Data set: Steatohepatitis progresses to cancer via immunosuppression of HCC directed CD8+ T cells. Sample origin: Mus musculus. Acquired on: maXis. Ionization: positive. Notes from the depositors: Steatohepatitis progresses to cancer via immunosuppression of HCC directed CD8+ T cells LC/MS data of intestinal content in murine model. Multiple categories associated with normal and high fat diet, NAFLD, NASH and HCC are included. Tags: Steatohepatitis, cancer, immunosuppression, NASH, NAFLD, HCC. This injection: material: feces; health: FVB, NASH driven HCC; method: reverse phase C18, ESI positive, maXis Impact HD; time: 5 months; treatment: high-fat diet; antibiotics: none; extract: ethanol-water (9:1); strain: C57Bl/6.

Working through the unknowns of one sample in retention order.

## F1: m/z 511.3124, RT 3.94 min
peak 511.311 I=37.7 = C25H43N4O7+ precursor,
peak 480.281 I=47.6,
peak 462.263 I=37.5,
peak 396.247 I=79.0 = C20H34N3O5+,
peak 337.253 I=59.9,
peak 239.178 I=28.5 = C18H23+,
peak 217.117 I=37.7 = C9H17N2O4+,
peak 182.117 I=100.0 = C10H16NO2+,
peak 154.121 I=50.5 = C9H16NO+,
peak 126.021 I=47.3
ID: Likely formula C25H42N4O7 ([M+H]+, ion C25H43N4O7+). A better scan would help confirm this.

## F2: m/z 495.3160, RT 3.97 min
peak 495.321 I=8.4,
peak 481.278 I=12.4,
peak 480.268 I=21.4,
peak 462.265 I=36.1,
peak 319.245 I=6.5,
peak 312.192 I=6.5 = C15H26N3O4+,
peak 214.124 I=9.2,
peak 213.122 I=100.0 = C10H17N2O3+,
peak 184.131 I=16.2 = C10H18NO2+,
peak 184.068 I=9.1
ID: Tentative composition C25H43N4O6+.

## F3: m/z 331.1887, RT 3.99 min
peak 331.188 I=72.4 = C20H27O4+ precursor,
peak 315.156 I=25.8 = C19H23O4+ (CH4 lost),
peak 313.173 I=30.4,
peak 285.187 I=34.1,
peak 267.171 I=100.0 = C19H23O+ (CH2O2 + H2O lost),
peak 254.166 I=20.3,
peak 211.148 I=22.4 = C16H19+,
peak 211.111 I=66.6 = C15H15O+,
peak 201.124 I=20.6 = C14H17O+,
peak 173.133 I=25.8 = C13H17+
ID: Likely formula C20H26O4 ([M+H]+, ion C20H27O4+).
Ranked candidates for C20H26O4 [M+H]+: CC(C)=C1CCC(C)C2(CC(c3ccoc3)OC2=O)C1CCC=O 0.06 | CC1CC=C2C(CCC(O)C2(C)C)C12CC(c1ccoc1)OC2=O 0.05 | CC12C3CC4(C)OC(c5ccoc5)CC4(C)C1CCCC2C(=O)O3 0.03 | other 0.86

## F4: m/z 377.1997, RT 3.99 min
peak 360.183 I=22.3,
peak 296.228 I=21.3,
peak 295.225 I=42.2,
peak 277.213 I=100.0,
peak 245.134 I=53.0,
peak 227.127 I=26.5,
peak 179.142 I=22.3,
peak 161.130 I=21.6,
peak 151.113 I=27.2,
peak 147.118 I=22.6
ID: No formula scored well. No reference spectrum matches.

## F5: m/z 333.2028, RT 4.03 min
peak 331.187 I=48.1,
peak 298.184 I=30.9,
peak 297.182 I=100.0 = C20H25O2+ (2 H2O lost),
peak 285.179 I=27.1,
peak 269.188 I=24.8 = C19H25O+ (CH2O2 + H2O lost),
peak 267.172 I=39.2 = C19H23O+ (CH6O3 lost),
peak 211.146 I=42.3 = C16H19+,
peak 191.141 I=22.8 = C13H19O+,
peak 183.117 I=25.1 = C14H15+,
peak 131.089 I=22.8
ID: Tentative composition C20H29O4+.

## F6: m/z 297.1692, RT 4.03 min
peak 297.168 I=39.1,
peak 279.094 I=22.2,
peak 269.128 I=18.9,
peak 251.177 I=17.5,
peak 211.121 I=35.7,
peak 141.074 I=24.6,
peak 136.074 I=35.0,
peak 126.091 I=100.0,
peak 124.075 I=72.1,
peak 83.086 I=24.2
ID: Small ions: 83.086 C6H11+. No formula scored well. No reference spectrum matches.

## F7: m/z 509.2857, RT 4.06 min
peak 509.286 I=100.0 = C23H45N2O8S+ precursor,
peak 384.273 I=19.5 = C21H38NO5+,
peak 344.175 I=8.0,
peak 305.185 I=5.8 = C14H29N2O3S+,
peak 303.167 I=5.4,
peak 297.207 I=5.7,
peak 211.180 I=5.4 = C12H23N2O+,
peak 183.186 I=4.8 = C11H23N2+,
peak 180.100 I=13.4 = C10H14NO2+,
peak 126.021 I=8.0 = C2H8NO3S+
ID: Likely formula C23H44N2O8S ([M+H]+, ion C23H45N2O8S+). A better scan would help confirm this.
Ranked candidates for C23H44N2O8S [M+H]+: C[N+](C)(C)CC(CC(=O)[O-])OC(=O)CCCCCCCCCCCCC(=O)NCCS(=O)(=O)O (in silico) 0.13 | other 0.87

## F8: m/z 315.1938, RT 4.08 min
peak 315.194 I=100.0 = C20H27O3+ precursor,
peak 297.187 I=5.8,
peak 282.159 I=4.6,
peak 267.172 I=4.5 = C19H23O+ (CH4O2 lost),
peak 223.145 I=4.4 = C17H19+ (C3H8O3 lost),
peak 183.114 I=4.7 = C14H15+,
peak 156.092 I=4.1,
peak 146.102 I=7.0,
peak 145.100 I=39.9 = C11H13+,
peak 131.084 I=4.4 = C10H11+
ID: Tentative composition C20H27O3+.
Ranked candidates for C20H28O4 [M+H-H2O]+: CC(C)(O)c1ccc2c(c1)C(O)CC1C(C)(C(=O)O)CCCC21C 0.30 | other 0.70

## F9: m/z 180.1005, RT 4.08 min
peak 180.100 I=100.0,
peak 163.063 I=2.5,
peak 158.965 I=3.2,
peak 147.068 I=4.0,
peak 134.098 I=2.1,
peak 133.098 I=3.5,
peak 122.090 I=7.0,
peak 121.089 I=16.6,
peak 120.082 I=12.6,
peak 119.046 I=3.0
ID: The ion is C10H14NO2+. A better scan would help confirm this.

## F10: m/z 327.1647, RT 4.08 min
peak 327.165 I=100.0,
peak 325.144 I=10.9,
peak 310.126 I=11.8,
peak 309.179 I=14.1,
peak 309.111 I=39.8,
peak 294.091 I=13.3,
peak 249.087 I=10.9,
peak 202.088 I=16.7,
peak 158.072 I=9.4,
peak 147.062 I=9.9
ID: Tentative composition C17H24N2NaO3+. This ion alone may not settle the call.

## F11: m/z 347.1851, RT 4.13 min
peak 347.184 I=100.0 = C20H27O5+ precursor,
peak 331.186 I=16.2,
peak 329.170 I=98.9 = C20H25O4+ (H2O lost),
peak 237.165 I=14.6 = C18H21+,
peak 227.114 I=20.7,
peak 213.092 I=23.4 = C14H13O2+,
peak 203.106 I=13.3 = C13H15O2+,
peak 201.087 I=52.1,
peak 161.058 I=13.6 = C10H9O2+,
peak 121.101 I=14.9 = C9H13+
ID: Tentative composition C20H27O5+.

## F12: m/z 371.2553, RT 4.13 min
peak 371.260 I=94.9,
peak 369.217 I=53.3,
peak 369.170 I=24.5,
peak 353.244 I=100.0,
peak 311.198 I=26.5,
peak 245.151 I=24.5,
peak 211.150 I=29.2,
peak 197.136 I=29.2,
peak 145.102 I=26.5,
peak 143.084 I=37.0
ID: The ion is C24H35O3+. A better scan would help confirm this.

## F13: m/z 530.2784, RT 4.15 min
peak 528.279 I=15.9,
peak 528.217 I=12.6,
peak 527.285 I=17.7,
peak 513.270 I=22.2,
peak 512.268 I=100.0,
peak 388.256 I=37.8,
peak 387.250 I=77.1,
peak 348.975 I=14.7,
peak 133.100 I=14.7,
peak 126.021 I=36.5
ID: Neutral losses: H2O to 512.268. No formula scored well. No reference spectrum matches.

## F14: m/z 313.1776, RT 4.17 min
peak 313.178 I=25.4 = C20H25O3+ precursor,
peak 272.063 I=8.9,
peak 268.176 I=15.3,
peak 267.174 I=100.0 = C19H23O+ (CH2O2 lost),
peak 254.116 I=10.1,
peak 211.110 I=10.7 = C15H15O+,
peak 182.119 I=9.4,
peak 168.098 I=9.5,
peak 159.114 I=11.5 = C12H15+,
peak 145.100 I=22.3 = C11H13+
ID: Tentative composition C20H25O3+.

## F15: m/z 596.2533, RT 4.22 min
peak 594.335 I=22.9,
peak 593.328 I=42.0,
peak 498.289 I=43.2 = C26H44NO6S+ (H2O4S lost),
peak 480.274 I=44.7,
peak 470.261 I=25.0,
peak 463.272 I=25.7 = C23H43O7S+,
peak 462.263 I=100.0,
peak 344.170 I=28.1,
peak 343.164 I=22.9,
peak 337.250 I=41.6
ID: [M+H]+ of C26H45NO10S2; a weak lead is 3-Sulfocholyltaurine, CC(CCC(=O)NCCS(=O)(=O)O)C1CCC2C3C(O)CC4CC(OS(=O)(=O)O)CCC4(C)C3CC(O)C12C or something close to it. Class: Steroids and steroid derivatives.
Ranked candidates for C26H45NO10S2 [M+H]+: 3-Sulfocholyltaurine, CC(CCC(=O)NCCS(=O)(=O)O)C1CCC2C3C(O)CC4CC(OS(=O)(=O)O)CCC4(C)C3CC(O)C12C 0.31 | CC(CCC(=O)NCCS(=O)(=O)O)C1CCC2C3C(OS(=O)(=O)O)CC4CC(O)CCC4(C)C3CC(O)C12C 0.07 | CC(CCC(=O)NCCS(=O)(=O)O)C1CCC2C3C(OS(=O)(=O)O)C(O)C4CC(O)CCC4(C)C3CCC12C 0.03 | other 0.59

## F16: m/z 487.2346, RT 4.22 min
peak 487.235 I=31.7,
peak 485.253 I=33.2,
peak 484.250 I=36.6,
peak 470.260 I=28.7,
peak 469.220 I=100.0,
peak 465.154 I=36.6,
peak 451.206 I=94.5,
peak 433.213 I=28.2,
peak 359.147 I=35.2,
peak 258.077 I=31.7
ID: Tentative composition C24H39O8S+. A better scan would help confirm this.

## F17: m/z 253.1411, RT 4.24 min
peak 253.140 I=30.5 = C14H21O4+ precursor,
peak 250.134 I=22.4,
peak 241.127 I=12.8,
peak 235.131 I=52.3 = C14H19O3+ (H2O lost),
peak 232.120 I=6.1,
peak 217.117 I=9.7,
peak 216.112 I=5.6,
peak 184.089 I=5.6,
peak 138.063 I=8.2,
peak 137.059 I=100.0 = C8H9O2+
ID: Tentative composition C14H21O4+. A better scan would help confirm this.

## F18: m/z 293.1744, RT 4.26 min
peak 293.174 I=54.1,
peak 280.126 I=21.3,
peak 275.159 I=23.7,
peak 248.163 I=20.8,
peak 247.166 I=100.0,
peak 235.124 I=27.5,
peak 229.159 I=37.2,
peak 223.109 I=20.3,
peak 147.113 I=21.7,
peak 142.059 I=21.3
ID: Tentative composition C17H25O4+. Much of the strong signal is not assigned to this ion.

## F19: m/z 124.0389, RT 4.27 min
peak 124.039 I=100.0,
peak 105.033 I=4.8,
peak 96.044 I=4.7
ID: The ion is C6H6NO2+. A better scan would help confirm this.

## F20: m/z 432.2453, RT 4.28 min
peak 432.244 I=100.0 = C21H35N3NaO5+ precursor,
peak 430.281 I=20.1,
peak 353.243 I=11.7 = C19H33N2O4+ (C2H2NNaO lost),
peak 335.193 I=33.6,
peak 289.188 I=16.4,
peak 287.161 I=9.0,
peak 225.127 I=9.9 = C16H17O+,
peak 195.099 I=9.8,
peak 162.110 I=11.7 = C7H16NO3+,
peak 149.062 I=10.1
ID: Tentative composition C21H35N3NaO5+. A better scan would help confirm this.

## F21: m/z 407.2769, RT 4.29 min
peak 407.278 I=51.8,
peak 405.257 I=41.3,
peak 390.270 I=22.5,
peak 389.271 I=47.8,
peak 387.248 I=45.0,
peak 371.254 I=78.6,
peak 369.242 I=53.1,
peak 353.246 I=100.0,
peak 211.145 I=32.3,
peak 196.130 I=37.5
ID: The ion is C24H39O5+. A better scan would help confirm this.

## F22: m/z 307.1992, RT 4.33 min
peak 307.199 I=70.4 = C17H27N2O3+ precursor,
peak 291.108 I=3.3,
peak 289.194 I=4.2,
peak 247.178 I=16.7 = C15H23N2O+ (C2H4O2 lost),
peak 183.128 I=4.1,
peak 182.117 I=100.0 = C10H16NO2+,
peak 180.101 I=4.1 = C10H14NO2+,
peak 164.103 I=6.6,
peak 126.091 I=6.9 = C7H12NO+,
peak 122.097 I=31.5 = C8H12N+
ID: Likely formula C17H26N2O3 ([M+H]+, ion C17H27N2O3+).

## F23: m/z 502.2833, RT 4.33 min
peak 502.285 I=100.0 = C26H40N5O3S+ precursor,
peak 500.262 I=22.0,
peak 499.249 I=28.0,
peak 499.194 I=28.7,
peak 483.309 I=25.6,
peak 429.256 I=19.7 = C25H37N2O2S+ (CH3N3O lost),
peak 371.253 I=42.1,
peak 274.189 I=49.6 = C16H24N3O+,
peak 201.108 I=44.5,
peak 144.082 I=23.6 = C7H14NS+
ID: Tentative composition C26H40N5O3S+. A better scan would help confirm this.

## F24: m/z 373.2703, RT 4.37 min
peak 373.274 I=59.5 = C24H37O3+ precursor,
peak 371.260 I=24.0,
peak 356.261 I=26.4,
peak 355.260 I=100.0 = C24H35O2+ (H2O lost),
peak 213.160 I=14.8,
peak 199.148 I=8.1 = C15H19+,
peak 157.100 I=11.7 = C12H13+,
peak 151.074 I=8.8 = C9H11O2+,
peak 125.096 I=8.3 = C8H13O+,
peak 121.101 I=8.2 = C9H13+
ID: Likely formula C24H40O5 ([M+H-2H2O]+, ion C24H37O3+). Class: Steroids and steroid derivatives. A better scan would help confirm this.

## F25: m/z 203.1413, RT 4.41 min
peak 203.139 I=100.0 = C14H19O+ precursor,
peak 185.147 I=8.8,
peak 175.158 I=11.2,
peak 175.112 I=23.1 = C12H15O+ (C2H4 lost),
peak 174.093 I=10.0,
peak 170.106 I=21.9,
peak 155.085 I=17.3 = C12H11+ (C2H8O lost),
peak 154.075 I=11.2,
peak 143.082 I=12.5,
peak 117.069 I=11.2 = C9H9+ (C5H10O lost)
ID: Tentative composition C14H19O+. A better scan would help confirm this.

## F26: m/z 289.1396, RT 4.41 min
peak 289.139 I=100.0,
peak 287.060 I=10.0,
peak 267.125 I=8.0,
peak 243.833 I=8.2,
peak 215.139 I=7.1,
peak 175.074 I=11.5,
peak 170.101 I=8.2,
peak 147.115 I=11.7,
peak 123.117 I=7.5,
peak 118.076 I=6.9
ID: Tentative composition C15H22NaO4+. A better scan would help confirm this.

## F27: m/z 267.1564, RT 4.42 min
peak 231.138 I=23.2 = C15H19O2+ (2 H2O lost),
peak 204.143 I=15.8,
peak 203.140 I=100.0 = C14H19O+ (CH2O2 + H2O lost),
peak 193.082 I=9.5,
peak 191.100 I=8.4,
peak 180.113 I=17.7,
peak 175.107 I=9.3,
peak 175.047 I=7.8,
peak 173.093 I=8.0 = C12H13O+ (C3H10O3 lost),
peak 165.089 I=35.8 = C10H13O2+
ID: Likely formula C15H22O4 ([M+H]+, ion C15H23O4+).

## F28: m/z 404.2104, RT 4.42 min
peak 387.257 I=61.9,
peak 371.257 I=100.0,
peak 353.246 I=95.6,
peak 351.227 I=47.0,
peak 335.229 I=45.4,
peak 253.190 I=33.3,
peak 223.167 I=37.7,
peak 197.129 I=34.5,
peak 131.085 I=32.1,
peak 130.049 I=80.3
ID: Tentative composition C22H30NO6+. This spectrum alone may not be enough to confirm it. Much of the strong signal is not assigned to this ion.

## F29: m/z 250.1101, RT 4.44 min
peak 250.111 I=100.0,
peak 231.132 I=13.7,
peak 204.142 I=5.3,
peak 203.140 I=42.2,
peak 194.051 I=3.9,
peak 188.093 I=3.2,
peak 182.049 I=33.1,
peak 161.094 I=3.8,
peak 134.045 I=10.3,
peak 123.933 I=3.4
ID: Tentative composition C11H16N5S+. A better scan would help confirm this.

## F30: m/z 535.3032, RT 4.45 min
peak 535.305 I=100.0 = C25H47N2O8S+ precursor,
peak 533.313 I=5.2,
peak 498.283 I=4.0,
peak 411.290 I=2.8,
peak 410.292 I=20.7,
peak 351.213 I=3.6,
peak 249.183 I=7.0 = C16H25O2+,
peak 147.118 I=2.8 = C8H19S+,
peak 135.116 I=3.3 = C10H15+,
peak 126.021 I=7.2 = C2H8NO3S+
ID: Likely formula C25H46N2O8S ([M+H]+, ion C25H47N2O8S+). A better scan would help confirm this.
Ranked candidates for C25H46N2O8S [M+H]+: C[N+](C)(C)CC(CC(=O)[O-])OC(=O)CCCCCCCC=CCCCCCC(=O)NCCS(=O)(=O)O (in silico) 0.15 | other 0.85

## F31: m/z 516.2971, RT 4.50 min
peak 498.297 I=22.3,
peak 480.273 I=52.4 = C26H42NO5S+ (2 H2O lost),
peak 479.279 I=10.9,
peak 463.275 I=33.4,
peak 462.266 I=100.0 = C26H40NO4S+ (3 H2O lost),
peak 356.263 I=16.3 = C20H38NO2S+,
peak 338.259 I=11.9,
peak 337.249 I=26.6 = C24H33O+,
peak 227.141 I=14.1 = C16H19O+,
peak 159.115 I=10.6 = C12H15+
ID: [M+H]+ of C26H45NO7S; probably Taurocholic acid, CC(CCC(=O)NCCS(=O)(=O)O)C1CCC2C3C(O)CC4CC(O)CCC4(C)C3CC(O)C12C or a near isomer.
Ranked candidates for C26H45NO7S [M+H]+: Taurocholic acid, CC(CCC(=O)NCCS(=O)(=O)O)C1CCC2C3C(O)CC4CC(O)CCC4(C)C3CC(O)C12C 0.17 | CC(CCC(=O)NCCS(=O)(=O)O)C1CCC2C3(O)CCC4CC(O)CCC4(C)C3CC(O)C12C 0.12 | taurohyocholic acid, CC(CCC(=O)NCCS(=O)(=O)O)C1CCC2C3C(O)C(O)C4CC(O)CCC4(C)C3CCC12C 0.09 | CC(CCC(=O)NCCS(=O)(=O)O)C1CCC2C3C(O)CC4CC(O)CCC4(C)C3C(O)CC12C 0.03 | other 0.59

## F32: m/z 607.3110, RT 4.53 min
peak 607.313 I=34.9 = C33H43N4O7+ precursor,
peak 564.232 I=5.7,
peak 563.216 I=7.8,
peak 482.232 I=11.1 = C31H32NO4+,
peak 447.237 I=12.5,
peak 304.173 I=7.7,
peak 303.168 I=62.1 = C17H23N2O3+,
peak 181.105 I=15.1,
peak 180.101 I=100.0 = C10H14NO2+,
peak 124.075 I=6.9 = C7H10NO+
ID: Likely formula C33H42N4O7 ([M+H]+, ion C33H43N4O7+).

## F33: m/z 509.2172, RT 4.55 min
peak 506.334 I=13.1,
peak 430.264 I=16.5,
peak 429.261 I=88.2 = C24H38NaO5+ (SO3 lost),
peak 414.264 I=12.4,
peak 413.262 I=54.4 = C24H38NaO4+ (O4S lost),
peak 412.253 I=35.5,
peak 411.251 I=100.0 = C24H36NaO4+ (H2O4S lost),
peak 374.276 I=14.1,
peak 355.261 I=48.4 = C22H36NaO2+,
peak 221.156 I=14.6 = C11H25O2S+
ID: Likely formula C24H38O8S ([M+Na]+, ion C24H38NaO8S+). Class: Steroids and steroid derivatives.

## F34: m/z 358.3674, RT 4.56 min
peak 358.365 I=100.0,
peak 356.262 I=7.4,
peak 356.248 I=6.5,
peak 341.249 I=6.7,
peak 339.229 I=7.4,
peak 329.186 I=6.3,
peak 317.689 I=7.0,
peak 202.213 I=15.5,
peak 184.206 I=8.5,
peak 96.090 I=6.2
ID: Tentative composition C22H48NO2+. A better scan would help confirm this.
